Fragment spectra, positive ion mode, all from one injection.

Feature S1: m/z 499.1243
135.0441; 4.35 C8H7O2+
145.0302; 4.83 C9H5O2+
163.0402; 100.00 C9H7O3+
164.0420; 11.65
181.0535; 3.71
319.0816; 10.98 C16H15O7+
Result: Tentatively Isochlorogenic acid A, O=C(C=Cc1ccc(O)c(O)c1)OC1CC(O)(C(=O)O)CC(OC(=O)C=Cc2ccc(O)c(O)c2)C1O (C25H24O12, [M+H-H2O]+). Likely class: Organooxygen compounds. (p = 0.64). It comes off at 4.0 min.
Possible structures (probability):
- 64% Isochlorogenic acid A, O=C(C=Cc1ccc(O)c(O)c1)OC1CC(O)(C(=O)O)CC(OC(=O)C=Cc2ccc(O)c(O)c2)C1O as [M+H-H2O]+
- 6% 3,4-di-O-caffeoylquinic acid, O=C(C=Cc1ccc(O)c(O)c1)OC1CC(O)(C(=O)O)CC(O)C1OC(=O)C=Cc1ccc(O)c(O)c1 as [M+H-H2O]+
- 6% Cynarin, O=C(C=Cc1ccc(O)c(O)c1)OC1CC(OC(=O)C=Cc2ccc(O)c(O)c2)(C(=O)O)CC(O)C1O as [M+H-H2O]+
- 5% 3,4-Dicaffeoyl-1,5-quinolactone, O=C(C=Cc1ccc(O)c(O)c1)OC1CC2(O)CC(OC2=O)C1OC(=O)C=Cc1ccc(O)c(O)c1 as [M+H]+
- 19% not listed

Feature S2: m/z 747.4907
148.9981; 100.00 C2H7NaO4P+
465.2387; 8.82 C23H39NaO6P+
466.2382; 4.82
467.2548; 6.79
573.4913; 5.57
574.4860; 5.80
599.5001; 15.03
600.5082; 19.60
601.5184; 6.09
619.4633; 5.98
621.4838; 35.55
622.4863; 22.68
623.4891; 6.96
625.5126; 4.76
744.4095; 5.05
744.4593; 20.30
745.4734; 15.72
747.4946; 61.38 C41H73NaO8P+ (precursor)
Result: Ion C41H73NaO8P+, likely [M+Na]+ of C41H73O8P; structure open. (p = 0.95). It comes off at 9.3 min.
Possible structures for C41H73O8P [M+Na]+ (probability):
- 24% CCC=CCC=CCC=CCCCCCCCC(=O)OC(COC(=O)CCCCCCCC=CCCCCCCCC)COP(=O)(O)OCC
- 7% CCCC=CCC=CCCCCCCCC(=O)OCC(COP(=O)(O)OCC)OC(=O)CCCCCCCCCC=CCC=CCCCCC
- 69% not listed

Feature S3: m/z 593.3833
85.1032; 4.65
95.0851; 4.26 C7H11+
109.1026; 29.00 C8H13+
123.1162; 4.98
155.0113; 4.26 C3H8O5P+
155.1043; 8.47
173.1184; 9.03 C9H17O3+
183.0419; 19.54 C5H12O5P+
229.1395; 13.06
239.2414; 13.95
313.2762; 11.85 C19H37O3+
467.3734; 100.00 C28H51O5+
468.3792; 33.76
469.3836; 7.86
Result: Ion C30H58O9P+, likely [M+H]+ of C30H57O9P; structure open. (p = 0.83). It comes off at 9.2 min.
Possible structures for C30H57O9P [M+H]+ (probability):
- 20% CCCCCCCCCCCCCCCC(=O)OCC(COP(=O)(O)OCC)OC(=O)CCCCCCCC=O (in silico)
- 80% not listed

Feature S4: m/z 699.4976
85.1026; 5.01 C6H13+
95.0851; 7.26 C7H11+
109.1031; 6.18
127.0134; 3.99
135.1181; 5.77 C10H15+
145.1016; 4.70 C11H13+
183.0427; 8.69 C5H12O5P+
239.2341; 6.79
261.2247; 12.57
313.2732; 12.11 C19H37O3+
317.2542; 5.77
335.2577; 4.96 C21H35O3+
336.2668; 5.11
573.4884; 100.00 C37H65O4+
574.4918; 46.34
575.4877; 7.67
Result: [M+H]+ of C39H71O8P; a weak lead is CCC=CCC=CCC=CCCCCCCCC(=O)OC(COC(=O)CCCCCCCCCCCCCCC)COP(=O)(O)OCC or something close to it. (p = 0.67). It comes off at 8.5 min.
Possible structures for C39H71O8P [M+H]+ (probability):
- 67% CCC=CCC=CCC=CCCCCCCCC(=O)OC(COC(=O)CCCCCCCCCCCCCCC)COP(=O)(O)OCC
- 4% CCC=CCC=CCC=CCCCCCCCC(=O)OCC(COP(=O)(O)OCC)OC(=O)CCCCCCCCCCCCCCC (in silico)
- 29% not listed

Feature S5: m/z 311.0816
80.0503; 1.22
92.0504; 17.29 C6H6N+ (*c1ccc(N)cc1)
93.0552; 2.08
99.0555; 1.27
108.0451; 40.48 C6H6NO+
109.0486; 3.38
110.0600; 2.09
120.0561; 1.82
125.0589; 2.38
126.0654; 1.36
127.0498; 3.06
141.0547; 3.65
154.0620; 11.12 C6H8N3O2+ (*Nc1cc(OC)nc(OC)n1)
155.0695; 8.69
156.0120; 40.11 C6H6NO2S+ (*S(=O)(=O)c1ccc(N)cc1)
156.0777; 100.00 C6H10N3O2+ (*Nc1cc(OC)nc(OC)n1)
157.0162; 2.14
157.0515; 1.10
157.0800; 8.42
158.0102; 1.30
173.0593; 10.64
218.0244; 8.80 C6H8N3O4S+ (*S(=O)(=O)Nc1cc(OC)nc(OC)n1)
230.0811; 4.82
236.0336; 1.76
245.1039; 10.91 C12H13N4O2+
246.1082; 1.62
311.0820; 22.52 C12H15N4O4S+ (precursor)
Result: Likely Sulfadimethoxine, COc1cc(NS(=O)(=O)c2ccc(N)cc2)nc(OC)n1 (C12H14N4O4S, [M+H]+). (p = 0.79). It comes off at 4.4 min.
Possible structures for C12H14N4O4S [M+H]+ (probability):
- 79% Sulfadimethoxine, COc1cc(NS(=O)(=O)c2ccc(N)cc2)nc(OC)n1
- 9% sulphamoprine, COc1cc(OC)nc(NS(=O)(=O)c2ccc(N)cc2)n1
- 5% Sulfadoxine, COc1ncnc(NS(=O)(=O)c2ccc(N)cc2)c1OC
- 7% not listed

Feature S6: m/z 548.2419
76.0225; 9.66 C2H6NS+
105.0704; 6.38 C8H9+
116.0185; 6.32
117.0691; 6.07
128.0632; 11.68 C10H8+•
129.0686; 21.02
130.0286; 9.38
130.0506; 6.56 C5H8NO3+
141.0737; 6.21 C8H13S+
143.0851; 9.80 C11H11+
144.0109; 10.41
145.0640; 7.16
156.0940; 6.04
157.0675; 8.94
157.1039; 7.31
162.0217; 59.91
170.0288; 8.00 C7H8NO2S+
179.0504; 100.00
180.0482; 5.81 C9H10NOS+
215.0504; 6.59
233.0608; 25.07
273.1317; 7.28 C17H21OS+
298.1612; 7.51
316.1743; 17.25 C19H26NOS+
401.1903; 50.20
402.1895; 20.81
473.2106; 27.56 C25H33N2O5S+
474.2129; 11.70
Result: Ion C27H38N3O7S+, likely [M+H]+ of C27H37N3O7S; structure open. Likely class: Carboxylic acids and derivatives. (p = 0.85). It comes off at 6.0 min.
Possible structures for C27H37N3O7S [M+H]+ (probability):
- 16% CCCCCC#CCC#CCC#CCCCC(=O)NC(CCC(=O)NC(CS)C(=O)NCC(=O)O)C(=O)O (in silico)
- 4% CCCCCCC=CC=CC#CC#CC(CC=O)SCC(NC(=O)CCC(N)C(=O)O)C(=O)NCC(=O)O (in silico)
- 80% not listed

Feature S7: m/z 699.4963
81.0733; 2.66
95.0869; 5.10 C7H11+
109.1010; 4.10 C8H13+
121.1003; 4.82
123.1181; 4.13 C9H15+
131.0865; 3.31
135.1176; 7.07 C10H15+
183.0442; 10.00 C12H7O2+
239.2384; 6.79 C16H31O+
243.2125; 2.50
261.2221; 7.66 C18H29O+
313.2725; 10.22
314.2795; 4.75
317.2477; 3.22
335.2638; 5.60
336.2564; 2.41
337.2729; 2.53
573.4880; 100.00 C37H65O4+
574.4920; 36.38
575.4933; 9.25
576.4963; 2.38
598.4973; 4.75
599.5096; 4.13 C39H67O4+
601.5154; 4.85
602.5174; 2.97
Result: [M+H]+ of C39H71O8P; a weak lead is CCC=CCC=CCC=CCCCCCCCC(=O)OC(COC(=O)CCCCCCCCCCCCCCC)COP(=O)(O)OCC or something close to it. (p = 0.67). It comes off at 9.0 min.
Possible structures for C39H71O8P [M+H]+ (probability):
- 67% CCC=CCC=CCC=CCCCCCCCC(=O)OC(COC(=O)CCCCCCCCCCCCCCC)COP(=O)(O)OCC
- 4% CCC=CCC=CCC=CCCCCCCCC(=O)OCC(COP(=O)(O)OCC)OC(=O)CCCCCCCCCCCCCCC (in silico)
- 29% not listed

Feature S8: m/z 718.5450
95.0864; 8.34 C7H11+
107.0879; 7.40
135.1178; 6.35 C10H15+
148.9988; 76.81
248.2377; 12.23 C17H30N+
261.2243; 7.19 C18H29O+
262.2528; 15.11 C18H32N+
263.2400; 5.77 C18H31O+
266.2491; 21.56 C17H32NO+
272.2609; 5.40 C16H34NO2+
280.2641; 19.20 C18H34NO+
284.2574; 7.82
298.2724; 13.22
465.2396; 9.50
503.4633; 5.35
520.4716; 21.30 C33H62NO3+
538.4838; 100.00 C33H64NO4+
539.4850; 32.79
540.4932; 8.50
556.4943; 38.99 C33H66NO5+
557.4764; 11.70 C33H65O6+
573.4883; 63.43 C37H65O4+
574.4931; 22.19
575.5048; 11.18 C37H67O4+
595.4709; 46.07
596.4772; 13.59
597.4816; 9.97
621.4922; 5.35 C34H69O9+
Result: A weak lead: HexCer 33:1;O4, C39H75NO10, [M+H]+. (p = 0.61). It comes off at 9.3 min.

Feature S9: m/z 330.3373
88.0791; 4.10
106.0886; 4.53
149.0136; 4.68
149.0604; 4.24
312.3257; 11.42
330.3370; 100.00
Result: Ion formula C20H44NO2+; adduct and structure open. It comes off at 7.1 min.

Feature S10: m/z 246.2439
70.0663; 4.32
88.0765; 8.31
102.0913; 6.21
106.0869; 11.65
161.0250; 1.72
189.0165; 2.05
202.2181; 3.45 C12H28NO+
217.0146; 20.02
218.0177; 3.41
228.2328; 16.61 C14H30NO+
229.2367; 2.49
232.0379; 3.58
246.2443; 100.00 C14H32NO2+ (precursor)
Result: Ion formula C14H32NO2+; adduct and structure open. (p = 1.00). It comes off at 5.0 min.

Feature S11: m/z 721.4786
107.0840; 6.94
109.0999; 8.67
121.0995; 10.39
147.1153; 5.81
148.9980; 63.57 C2H7NaO4P+
150.0029; 5.85
245.2320; 6.08
261.2238; 6.94 C18H29O+
263.2401; 8.39 C18H31O+
266.2451; 6.58
337.2730; 10.94
443.2584; 6.03
520.4741; 5.81
538.4852; 27.27
539.4846; 8.48
556.4937; 17.92
557.4877; 5.81
573.4869; 33.98
574.4904; 6.85
575.4915; 6.85
595.4707; 69.92
596.4713; 21.91
597.4888; 23.32 C37H66NaO4+
598.4922; 5.72
599.5065; 100.00 C37H68NaO4+
600.5075; 24.68
613.4791; 5.67
721.4788; 54.39 C39H71NaO8P+ (precursor)
Result: Ion C39H71NaO8P+, likely [M+Na]+ of C39H71O8P; structure open. (p = 0.85). It comes off at 9.3 min.
Possible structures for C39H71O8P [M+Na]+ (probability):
- 30% CCC=CCC=CCC=CCCCCCCCC(=O)OC(COC(=O)CCCCCCCCCCCCCCC)COP(=O)(O)OCC
- 5% CCCCCC=CCCCCCCCC(=O)OCC(COP(=O)(O)OCC)OC(=O)CCCCCCCC=CCC=CCCCCCC
- 4% CCC=CCC=CCC=CCCCCCCCCCC(=O)OC(COC(=O)CCCCCCCCCCCCC)COP(=O)(O)OCC
- 61% not listed

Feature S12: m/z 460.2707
107.0867; 16.85 C8H11+
111.0456; 4.04 C6H7O2+
119.0857; 100.00 C9H11+
120.0883; 4.35
129.0564; 5.63 C6H9O3+
135.0813; 68.55 C9H11O+
136.0862; 4.04
147.0661; 4.70 C6H11O4+
281.1383; 5.55 C15H21O5+
415.2122; 5.20 C24H31O6+
Result: Ion formula probably C26H38NO6+. This scan alone may not settle the call. (p = 0.70). It comes off at 6.3 min.

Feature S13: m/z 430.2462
84.0823; 5.22 C5H10N+ tetrahydropyridinium (piperidine type)
99.0428; 5.29
115.0369; 6.64
123.1166; 12.13 C9H15+
159.0645; 20.46
165.0919; 9.15 C10H13O2+
216.1235; 100.00 C10H18NO4+
217.1313; 14.70
242.1373; 12.33
298.1985; 5.69
430.2440; 11.11 C21H36NO8+ (precursor)
Result: Likely COC(=O)CCC(=O)OCCN1C(C)(C)CC(OC(=O)CCC(=O)OC)CC1(C)C (C21H35NO8, [M+H]+). (p = 0.77). It comes off at 3.9 min.
Possible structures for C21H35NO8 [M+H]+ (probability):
- 77% COC(=O)CCC(=O)OCCN1C(C)(C)CC(OC(=O)CCC(=O)OC)CC1(C)C
- 23% not listed

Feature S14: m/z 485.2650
81.0680; 6.33
95.0856; 5.08 C7H11+
97.1023; 5.08 C7H13+
123.1159; 4.69
148.9984; 100.00 C2H7NaO4P+
223.0306; 7.40
337.2753; 78.86
338.2796; 22.83
485.2667; 47.17 C23H43NaO7P+ (precursor)
Result: [M+Na]+ of C23H43O7P; a weak lead is CCCCCC=CCC=CCCCCCCCC(=O)OCC(O)COP(=O)(O)OCC or something close to it. (p = 0.52). It comes off at 7.4 min.
Possible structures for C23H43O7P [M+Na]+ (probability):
- 35% CCCCCC=CCC=CCCCCCCCC(=O)OCC(O)COP(=O)(O)OCC
- 7% CCCCCC=CCC=CCCCCCCCC(=O)OCC(O)COP(=O)(OC)OC (in silico)
- 58% not listed

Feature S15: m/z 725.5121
81.0714; 5.99 C6H9+
93.0725; 4.54
95.0851; 6.26 C7H11+
121.1032; 5.47
123.1161; 4.98
135.1164; 6.65 C10H15+
139.1144; 5.02
148.9987; 10.22
163.1507; 3.92
175.1445; 4.06
183.0424; 10.62 C5H12O5P+
256.8198; 3.70
261.2242; 5.25 C18H29O+
263.2372; 13.88 C18H31O+
336.2580; 3.88
337.2780; 11.37 C21H37O3+
339.2900; 6.96 C21H39O3+
574.4938; 5.07
595.4642; 3.70
596.4731; 12.51
597.4878; 11.63
598.4852; 7.05
599.5028; 100.00 C39H67O4+
600.5068; 43.41
601.5149; 8.46
722.4764; 7.40
723.4875; 5.20
Result: Ion C41H74O8P+, likely [M+H]+ of C41H73O8P; structure open. (p = 0.95). It comes off at 8.8 min.
Possible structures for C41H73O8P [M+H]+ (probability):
- 30% CCCCCC=CCC=CCCCCCCCC(=O)OCC(COP(=O)(O)OCC)OC(=O)CCCCCCCC=CCC=CCCCCC
- 9% CCC=CCC=CCC=CCCCCCCCCCC(=O)OC(COC(=O)CCCCCCCC=CCCCCCC)COP(=O)(O)OCC
- 61% not listed

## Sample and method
Source given for the study: food metagenome
MS platform: maXis
Material: food
Method: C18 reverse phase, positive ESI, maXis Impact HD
Extract: ethanol-water
Title: GFOP - Food - Plate1-26;28
